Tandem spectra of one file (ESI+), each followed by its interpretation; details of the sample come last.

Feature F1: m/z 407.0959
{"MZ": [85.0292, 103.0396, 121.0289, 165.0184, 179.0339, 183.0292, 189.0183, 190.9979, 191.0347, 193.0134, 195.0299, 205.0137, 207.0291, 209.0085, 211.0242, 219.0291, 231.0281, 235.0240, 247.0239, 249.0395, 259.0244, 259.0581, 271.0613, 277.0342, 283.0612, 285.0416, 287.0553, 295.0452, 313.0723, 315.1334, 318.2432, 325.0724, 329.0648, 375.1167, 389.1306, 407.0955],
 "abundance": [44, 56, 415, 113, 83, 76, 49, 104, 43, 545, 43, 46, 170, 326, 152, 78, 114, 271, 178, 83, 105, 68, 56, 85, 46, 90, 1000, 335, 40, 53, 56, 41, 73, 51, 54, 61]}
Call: Likely metal adduct ion. (p = 0.67). Retention 187 s.

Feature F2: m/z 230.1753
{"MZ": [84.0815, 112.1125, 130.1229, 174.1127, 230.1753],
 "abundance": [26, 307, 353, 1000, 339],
 "ion": ["", "C7H14N+", "C7H16NO+ (*N1CCCCC1CCO)", "C8H16NO3+ (*OC(=O)N1CCCCC1CCO)", "precursor"]}
Call: [M+H]+ of C12H23NO3, probably Icaridin, CCC(C)OC(=O)N1CCCCC1CCO. Class: Piperidines. (p = 0.81). Retention 188 s.
Possible structures for C12H23NO3 [M+H]+ (probability): Icaridin, CCC(C)OC(=O)N1CCCCC1CCO (0.81); not listed (0.19)

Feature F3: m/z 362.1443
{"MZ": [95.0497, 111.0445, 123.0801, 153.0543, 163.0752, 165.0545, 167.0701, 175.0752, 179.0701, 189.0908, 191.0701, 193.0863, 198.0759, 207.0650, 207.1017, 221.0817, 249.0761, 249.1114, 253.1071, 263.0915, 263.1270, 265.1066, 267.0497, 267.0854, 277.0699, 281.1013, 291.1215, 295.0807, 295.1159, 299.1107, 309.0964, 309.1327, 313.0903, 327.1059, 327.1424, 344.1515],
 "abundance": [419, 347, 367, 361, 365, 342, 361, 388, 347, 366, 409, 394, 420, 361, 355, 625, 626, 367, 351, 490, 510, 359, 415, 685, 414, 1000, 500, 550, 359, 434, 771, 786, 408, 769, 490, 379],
 "ion": ["C6H7O+", "C6H7O2+", "C8H11O+", "C8H9O3+", "C10H11O2+", "C9H9O3+", "C9H11O3+", "C11H11O2+", "C10H11O3+", "C12H13O2+", "C11H11O3+", "C11H13O3+", "C9H12NO4+", "", "C12H15O3+", "C12H13O4+", "C13H13O5+", "", "C13H17O5+", "C14H15O5+", "", "C14H17O5+", "C12H11O7+", "", "", "", "", "C14H15O7+", "", "", "C15H17O7+", "", "", "", "", ""]}
Call: Ion formula probably C15H24NO9+. A better scan would help confirm this. (p = 0.68). Retention 184 s.

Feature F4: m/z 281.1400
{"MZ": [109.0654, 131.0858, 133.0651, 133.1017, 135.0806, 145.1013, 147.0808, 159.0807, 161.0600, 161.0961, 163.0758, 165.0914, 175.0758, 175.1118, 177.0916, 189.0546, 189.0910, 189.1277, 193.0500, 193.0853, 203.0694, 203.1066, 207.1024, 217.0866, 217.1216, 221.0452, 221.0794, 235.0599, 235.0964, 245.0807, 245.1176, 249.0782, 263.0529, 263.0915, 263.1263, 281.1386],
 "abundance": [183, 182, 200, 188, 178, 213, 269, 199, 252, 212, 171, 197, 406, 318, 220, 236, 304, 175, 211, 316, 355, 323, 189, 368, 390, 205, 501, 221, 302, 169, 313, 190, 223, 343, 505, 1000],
 "ion": ["C7H9O+", "C10H11+", "C9H9O+", "C10H13+", "C9H11O+", "C11H13+", "C10H11O+", "C11H11O+", "C10H9O2+", "C11H13O+", "C10H11O2+", "C10H13O2+", "C11H11O2+", "C12H15O+", "C11H13O2+", "", "C12H13O2+", "C13H17O+", "C10H9O4+", "", "", "C13H15O2+", "C12H15O3+", "C13H13O3+", "", "", "", "", "C13H15O4+", "", "C15H17O3+", "", "", "", "", "precursor"]}
Call: Likely formula C15H20O5 ([M+H]+, ion C15H21O5+). (p = 0.85). Retention 190 s.

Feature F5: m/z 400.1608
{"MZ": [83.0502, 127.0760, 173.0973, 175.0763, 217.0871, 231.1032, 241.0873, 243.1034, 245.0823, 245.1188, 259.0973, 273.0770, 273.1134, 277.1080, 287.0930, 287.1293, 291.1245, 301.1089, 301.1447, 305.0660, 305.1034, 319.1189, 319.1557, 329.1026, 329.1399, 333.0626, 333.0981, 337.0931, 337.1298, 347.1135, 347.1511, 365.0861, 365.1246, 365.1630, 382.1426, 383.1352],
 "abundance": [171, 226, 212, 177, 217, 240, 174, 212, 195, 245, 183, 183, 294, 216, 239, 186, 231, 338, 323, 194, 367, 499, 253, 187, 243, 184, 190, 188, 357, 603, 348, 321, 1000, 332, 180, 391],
 "ion": ["C5H7O+", "C7H11O2+", "C12H13O+", "C11H11O2+", "C13H13O3+", "C14H15O3+", "C15H13O3+", "C15H15O3+", "", "C15H17O3+", "C15H15O4+", "C15H13O5+", "C16H17O4+", "C15H17O5+", "C16H15O5+", "C17H19O4+", "C16H19O5+", "C17H17O5+", "", "C15H13O7+", "C16H17O6+", "C17H19O6+", "", "C18H17O6+", "", "", "C17H17O7+", "C16H17O8+", "C17H21O7+", "C18H19O7+", "", "", "C18H21O8+", "", "", "C18H23O9+"]}
Call: Likely formula C18H22O9 ([M+NH4]+, ion C18H26NO9+). A better scan would help confirm this. (p = 0.89). Retention 193 s.

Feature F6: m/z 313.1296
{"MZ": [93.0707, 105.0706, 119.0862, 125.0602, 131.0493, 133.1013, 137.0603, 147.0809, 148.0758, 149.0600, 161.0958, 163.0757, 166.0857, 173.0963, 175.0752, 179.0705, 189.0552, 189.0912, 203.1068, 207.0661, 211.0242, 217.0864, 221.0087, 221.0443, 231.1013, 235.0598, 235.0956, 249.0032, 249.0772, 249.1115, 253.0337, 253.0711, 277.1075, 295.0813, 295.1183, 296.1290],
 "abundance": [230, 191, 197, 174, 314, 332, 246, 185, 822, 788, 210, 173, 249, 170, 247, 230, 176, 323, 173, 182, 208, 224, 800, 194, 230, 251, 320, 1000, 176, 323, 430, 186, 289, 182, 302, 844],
 "ion": ["C7H9+", "C8H9+", "C9H11+", "C7H9O2+", "C9H7O+", "C10H13+", "C8H9O2+", "C10H11O+", "", "C9H9O2+", "", "C10H11O2+", "", "C12H13O+", "C11H11O2+", "C10H11O3+", "", "C12H13O2+", "C13H15O2+", "C11H11O4+", "C9H7O6+", "C13H13O3+", "", "", "C14H15O3+", "C12H11O5+", "", "", "C13H13O5+", "", "", "C12H13O6+", "C15H17O5+", "", "C15H19O6+", ""]}
Call: Likely formula C15H20O7 ([M+H]+, ion C15H21O7+). A better scan would help confirm this. (p = 0.87). Retention 186 s.

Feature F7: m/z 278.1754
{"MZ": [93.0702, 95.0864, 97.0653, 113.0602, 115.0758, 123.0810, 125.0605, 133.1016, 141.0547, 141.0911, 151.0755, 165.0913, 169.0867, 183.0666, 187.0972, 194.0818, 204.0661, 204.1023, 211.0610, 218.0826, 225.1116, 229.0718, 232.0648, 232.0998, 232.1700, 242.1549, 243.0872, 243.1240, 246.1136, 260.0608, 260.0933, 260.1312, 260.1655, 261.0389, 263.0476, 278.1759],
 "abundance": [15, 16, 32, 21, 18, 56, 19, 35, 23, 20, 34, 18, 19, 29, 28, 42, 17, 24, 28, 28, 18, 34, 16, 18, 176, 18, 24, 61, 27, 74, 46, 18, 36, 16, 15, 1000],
 "ion": ["C7H9+", "C7H11+", "C6H9O+", "C6H9O2+", "C6H11O2+", "C8H11O+", "C7H9O2+", "C10H13+", "C7H9O3+", "C8H13O2+", "C9H11O2+", "C10H13O2+", "C9H13O3+", "", "", "C10H12NO3+", "", "C12H14NO2+", "", "", "", "", "", "", "C15H22NO+", "C16H20NO+", "", "", "", "", "", "", "C16H22NO2+", "", "", "precursor"]}
Call: Likely formula C16H23NO3 ([M+H]+, ion C16H24NO3+). A better scan would help confirm this. (p = 0.77). Retention 185 s.

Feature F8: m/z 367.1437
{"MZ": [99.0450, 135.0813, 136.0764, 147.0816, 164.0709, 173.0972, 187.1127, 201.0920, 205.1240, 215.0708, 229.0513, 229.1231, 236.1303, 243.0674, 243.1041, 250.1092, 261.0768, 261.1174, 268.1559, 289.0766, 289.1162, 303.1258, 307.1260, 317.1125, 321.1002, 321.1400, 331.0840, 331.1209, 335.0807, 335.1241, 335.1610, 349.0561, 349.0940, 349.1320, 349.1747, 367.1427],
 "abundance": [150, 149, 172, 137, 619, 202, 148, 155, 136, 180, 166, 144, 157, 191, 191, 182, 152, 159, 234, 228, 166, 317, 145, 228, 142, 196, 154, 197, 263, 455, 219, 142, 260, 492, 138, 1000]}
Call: Precursor loses CH2O2 to 321.1400. By mass alone: 135.0813 C9H11O+, 99.0450 C5H7O2+. Retention 185 s.

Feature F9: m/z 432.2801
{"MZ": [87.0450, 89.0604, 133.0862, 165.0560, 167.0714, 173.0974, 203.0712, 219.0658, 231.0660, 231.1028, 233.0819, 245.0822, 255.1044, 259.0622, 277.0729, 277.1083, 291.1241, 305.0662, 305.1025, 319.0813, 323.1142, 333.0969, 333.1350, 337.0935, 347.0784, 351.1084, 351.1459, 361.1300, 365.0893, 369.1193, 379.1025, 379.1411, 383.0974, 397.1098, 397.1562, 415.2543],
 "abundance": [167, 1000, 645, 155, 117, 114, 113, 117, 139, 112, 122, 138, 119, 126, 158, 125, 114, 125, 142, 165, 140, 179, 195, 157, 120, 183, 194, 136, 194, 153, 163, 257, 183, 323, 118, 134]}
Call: Ion formula probably C18H42NO10+. A better scan would help confirm this. Much of the strong signal is not assigned to this ion. Retention 191 s.

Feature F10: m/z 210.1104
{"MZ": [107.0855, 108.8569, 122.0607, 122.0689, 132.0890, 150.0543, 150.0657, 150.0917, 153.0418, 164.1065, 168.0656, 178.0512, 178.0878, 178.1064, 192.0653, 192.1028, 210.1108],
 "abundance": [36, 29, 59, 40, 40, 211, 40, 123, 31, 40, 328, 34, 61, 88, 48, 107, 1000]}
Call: Composition C9H17NNaO3+; not identified further. This ion alone may not settle the call. Retention 192 s.

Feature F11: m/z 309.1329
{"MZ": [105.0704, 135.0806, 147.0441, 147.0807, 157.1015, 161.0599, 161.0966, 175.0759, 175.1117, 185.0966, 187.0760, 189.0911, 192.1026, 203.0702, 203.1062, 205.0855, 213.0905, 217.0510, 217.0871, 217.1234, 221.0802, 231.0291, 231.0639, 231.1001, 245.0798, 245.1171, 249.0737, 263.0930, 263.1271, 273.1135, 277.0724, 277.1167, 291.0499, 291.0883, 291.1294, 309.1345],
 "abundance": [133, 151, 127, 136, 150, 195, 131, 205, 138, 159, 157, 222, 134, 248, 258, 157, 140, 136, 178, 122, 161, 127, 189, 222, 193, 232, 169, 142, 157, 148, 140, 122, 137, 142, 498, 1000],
 "ion": ["C8H9+", "C9H11O+", "C9H7O2+", "C10H11O+", "C12H13+", "C10H9O2+", "C11H13O+", "C11H11O2+", "C12H15O+", "C13H13O+", "C12H11O2+", "C12H13O2+", "", "C12H11O3+", "", "", "", "", "C13H13O3+", "C14H17O2+", "", "", "", "", "", "C15H17O3+", "", "C14H15O5+", "", "C16H17O4+", "", "", "", "", "", "precursor"]}
Call: Ion formula probably C16H21O6+. (p = 0.84). Retention 194 s.
Possible structures for C16H20O6 [M+H]+ (probability): Cornexistin, CC=C1CC2=C(C(=O)OC2=O)C(CCC)C(O)C(=O)CC1O (0.18); not listed (0.82)

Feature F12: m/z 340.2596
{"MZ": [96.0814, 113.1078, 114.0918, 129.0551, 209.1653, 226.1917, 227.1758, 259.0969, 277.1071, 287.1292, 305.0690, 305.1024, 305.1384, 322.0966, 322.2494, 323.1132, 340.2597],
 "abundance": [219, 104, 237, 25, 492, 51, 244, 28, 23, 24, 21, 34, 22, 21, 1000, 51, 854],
 "ion": ["C6H10N+", "C6H13N2+", "C6H12NO+", "", "C12H21N2O+", "C12H24N3O+", "C12H23N2O2+", "", "", "", "", "", "", "", "C18H32N3O2+", "", "precursor"]}
Call: Tentatively O=C1CCCCCNC(=O)CCCCCNC(=O)CCCCCN1 (C18H33N3O3, [M+H]+). Class: Lactams. (p = 0.68). Retention 184 s.
Possible structures (probability): O=C1CCCCCNC(=O)CCCCCNC(=O)CCCCCN1 as [M+H]+ (0.68); 6-[6-(6-aminohexanoylamino)hexanoylamino]hexanoic acid, NCCCCCC(=O)NCCCCCC(=O)NCCCCCC(=O)O as [M+H-H2O]+ (0.03); not listed (0.29)

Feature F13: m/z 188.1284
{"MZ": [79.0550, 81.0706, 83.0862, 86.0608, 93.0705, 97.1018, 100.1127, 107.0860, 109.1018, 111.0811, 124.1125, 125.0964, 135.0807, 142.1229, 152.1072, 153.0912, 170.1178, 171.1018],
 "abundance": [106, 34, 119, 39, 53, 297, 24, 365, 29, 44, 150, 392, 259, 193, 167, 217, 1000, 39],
 "ion": ["C6H7+", "", "C6H11+", "", "C7H9+", "C7H13+", "", "C8H11+", "", "C7H11O+", "C8H14N+", "C8H13O+", "C9H11O+", "C8H16NO+", "C9H14NO+", "C9H13O2+", "C9H16NO2+", ""]}
Call: Tentatively 9-amino-9-oxononanoic acid, NC(=O)CCCCCCCC(=O)O (C9H17NO3, [M+H]+). Class: Fatty Acyls. (p = 0.53). Retention 192 s.
Possible structures for C9H17NO3 [M+H]+ (probability): 9-amino-9-oxononanoic acid, NC(=O)CCCCCCCC(=O)O (0.53); 8-amino-7-oxononanoic acid, CC(N)C(=O)CCCCCC(=O)O (0.07); 8-amino-2-methyl-8-oxooctanoic acid, CC(CCCCCC(N)=O)C(=O)O (0.05); not listed (0.35)

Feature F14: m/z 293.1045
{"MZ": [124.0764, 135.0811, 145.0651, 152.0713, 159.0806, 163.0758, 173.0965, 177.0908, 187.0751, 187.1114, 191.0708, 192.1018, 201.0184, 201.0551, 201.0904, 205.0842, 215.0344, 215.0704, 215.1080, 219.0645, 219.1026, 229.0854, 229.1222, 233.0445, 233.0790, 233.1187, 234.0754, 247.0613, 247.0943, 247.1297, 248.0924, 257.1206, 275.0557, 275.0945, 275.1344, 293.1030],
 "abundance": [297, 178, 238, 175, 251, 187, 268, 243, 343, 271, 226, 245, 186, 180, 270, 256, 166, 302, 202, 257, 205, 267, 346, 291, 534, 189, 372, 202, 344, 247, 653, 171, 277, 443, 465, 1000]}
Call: Reads as calcium adduct ion (CaC12H22O4Na+). (p = 0.56). Retention 192 s.

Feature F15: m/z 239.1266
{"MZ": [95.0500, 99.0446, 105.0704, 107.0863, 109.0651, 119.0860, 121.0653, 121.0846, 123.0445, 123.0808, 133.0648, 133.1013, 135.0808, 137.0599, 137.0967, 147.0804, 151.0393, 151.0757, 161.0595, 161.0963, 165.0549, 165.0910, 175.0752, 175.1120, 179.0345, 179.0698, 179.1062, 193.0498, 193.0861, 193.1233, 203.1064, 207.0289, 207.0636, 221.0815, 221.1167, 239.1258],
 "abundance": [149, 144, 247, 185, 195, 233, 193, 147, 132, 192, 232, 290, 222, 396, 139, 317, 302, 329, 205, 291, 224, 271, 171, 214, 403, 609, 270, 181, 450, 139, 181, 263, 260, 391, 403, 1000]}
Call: Precursor loses H2O to 221.1167, C2H6O to 193.0861, C2H4O2 to 179.1062, CH2O2 + H2O to 175.1120. By mass alone: 133.1013 C10H13+, 119.0860 C9H11+, 107.0863 C8H11+, 105.0704 C8H9+, 95.0500 C6H7O+. Retention 194 s.

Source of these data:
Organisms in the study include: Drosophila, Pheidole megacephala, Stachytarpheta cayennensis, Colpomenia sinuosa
MS platform: Q Exactive
Sample: material: seawater dissolved organic matter; extract: methanol (100%); method: C18 reverse phase, positive mode, Q Exactive; latitude and longitude as deposited: 21.62 N, 158.02 W
Project: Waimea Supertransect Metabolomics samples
